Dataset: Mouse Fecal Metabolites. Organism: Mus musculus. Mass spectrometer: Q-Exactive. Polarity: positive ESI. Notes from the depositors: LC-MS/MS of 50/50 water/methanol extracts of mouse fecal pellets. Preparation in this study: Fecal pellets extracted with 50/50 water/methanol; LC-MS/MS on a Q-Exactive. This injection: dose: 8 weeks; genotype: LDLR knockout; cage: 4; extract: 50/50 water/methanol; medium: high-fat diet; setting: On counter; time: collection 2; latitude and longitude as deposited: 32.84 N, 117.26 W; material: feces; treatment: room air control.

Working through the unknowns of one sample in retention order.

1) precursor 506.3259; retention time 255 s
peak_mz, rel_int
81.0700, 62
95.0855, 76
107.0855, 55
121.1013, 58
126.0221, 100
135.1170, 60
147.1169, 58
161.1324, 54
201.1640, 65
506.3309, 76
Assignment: [M+H-2H2O]+ of C29H51NO6S; a weak lead is 3alpha,7alpha-dihydroxy-5beta-cholestan-26-oyl taurine, CC(CCCC(C)C1CCC2C3C(O)CC4CC(O)CCC4(C)C3CCC12C)C(=O)NCCS(=O)(=O)O or something close to it. Class: Steroids and steroid derivatives.
Structure candidates for C29H51NO6S [M+H-2H2O]+, most likely first: 3alpha,7alpha-dihydroxy-5beta-cholestan-26-oyl taurine, CC(CCCC(C)C1CCC2C3C(O)CC4CC(O)CCC4(C)C3CCC12C)C(=O)NCCS(=O)(=O)O: 0.39; something else: 0.61
Peak assignments: 81.0700 C6H9+; 95.0855 C7H11+; 107.0855 C8H11+; 121.1013 C9H13+; 126.0221 C2H8NO3S+; 135.1170 C10H15+; 147.1169 C11H15+; 161.1324 C12H17+; 201.1640 C15H21+; 506.3309 C29H48NO4S+ (precursor)

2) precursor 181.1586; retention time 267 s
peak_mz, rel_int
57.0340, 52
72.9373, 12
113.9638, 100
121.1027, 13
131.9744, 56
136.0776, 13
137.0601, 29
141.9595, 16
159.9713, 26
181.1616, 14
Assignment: Composition C12H21O+; not identified further. A better scan would help confirm this. Much of the strong signal is not assigned to this ion.

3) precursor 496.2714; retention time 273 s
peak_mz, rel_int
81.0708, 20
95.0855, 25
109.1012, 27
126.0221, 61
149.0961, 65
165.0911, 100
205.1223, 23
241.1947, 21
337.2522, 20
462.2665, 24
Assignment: Tentative composition C26H42NO6S+. Another ion of the same compound would help confirm this.
Peak assignments: 81.0708 C6H9+; 95.0855 C7H11+; 109.1012 C8H13+; 126.0221 C2H8NO3S+; 149.0961 C10H13O+; 165.0911 C10H13O2+; 205.1223 C13H17O2+; 241.1947 C18H25+; 337.2522 C24H33O+
